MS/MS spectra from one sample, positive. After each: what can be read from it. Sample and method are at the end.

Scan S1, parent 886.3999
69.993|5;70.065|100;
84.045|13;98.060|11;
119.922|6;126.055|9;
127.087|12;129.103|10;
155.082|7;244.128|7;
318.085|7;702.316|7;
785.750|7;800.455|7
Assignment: Small ions: 155.082 C7H11N2O2+, 129.103 C6H13N2O+, 127.087 C6H11N2O+, 126.055 C6H8NO2+, 98.060 C5H8NO+, 84.045 C4H6NO+, 70.065 C4H8N+. tR 2.5 min.

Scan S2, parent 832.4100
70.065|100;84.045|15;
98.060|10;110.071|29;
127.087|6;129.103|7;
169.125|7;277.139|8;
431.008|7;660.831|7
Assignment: Small ions: 127.087 C6H11N2O+, 98.060 C5H8NO+, 84.045 C4H6NO+, 70.065 C4H8N+. tR 2.9 min.

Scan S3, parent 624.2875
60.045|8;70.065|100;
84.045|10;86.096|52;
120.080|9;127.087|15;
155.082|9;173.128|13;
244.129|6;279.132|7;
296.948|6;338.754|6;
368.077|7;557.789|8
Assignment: C28H42N5O11+; most likely C28H41N5O11 as [M+H]+. No structure assigned. This scan alone may not settle the call. Confidence 0.87. tR 3.1 min.
Annotated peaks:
- 60.045 = C2H6NO+
- 70.065 = C4H8N+
- 84.045 = C4H6NO+
- 86.096 = C5H12N+
- 120.080 = C8H10N+
- 127.087 = C6H11N2O+
- 155.082 = C7H11N2O2+
- 173.128 = C8H17N2O2+
- 244.129 = C10H18N3O4+

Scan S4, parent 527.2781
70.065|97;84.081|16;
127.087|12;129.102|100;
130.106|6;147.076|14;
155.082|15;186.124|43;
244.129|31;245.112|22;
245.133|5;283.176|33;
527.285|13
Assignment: Small ions: 155.082 C7H11N2O2+, 147.076 C5H11N2O3+, 129.102 C6H13N2O+, 127.087 C6H11N2O+, 84.081 C5H10N+, 70.065 C4H8N+. tR 0.6 min.

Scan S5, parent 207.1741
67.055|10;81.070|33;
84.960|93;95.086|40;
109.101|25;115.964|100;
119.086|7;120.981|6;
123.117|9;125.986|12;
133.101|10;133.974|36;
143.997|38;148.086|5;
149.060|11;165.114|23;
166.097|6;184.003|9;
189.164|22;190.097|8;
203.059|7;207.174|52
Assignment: Best ion formula, uncertain: C14H23O+. Possibly formed in the source. Much of the strong signal is not assigned to this ion. tR 6.5 min.

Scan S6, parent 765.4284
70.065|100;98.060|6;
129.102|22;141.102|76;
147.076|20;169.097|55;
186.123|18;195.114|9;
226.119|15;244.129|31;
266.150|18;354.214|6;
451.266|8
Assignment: Small ions: 169.097 C8H13N2O2+, 147.076 C5H11N2O3+, 141.102 C7H13N2O+, 129.102 C6H13N2O+, 98.060 C5H8NO+, 70.065 C4H8N+. tR 0.4 min.

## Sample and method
Organism or sample type: Homo sapiens
MS platform: Q Exactive
Run details: extract: 80% methanol; time: 19:00 h; material: saliva
Dataset: SEED - Saliva Dataset
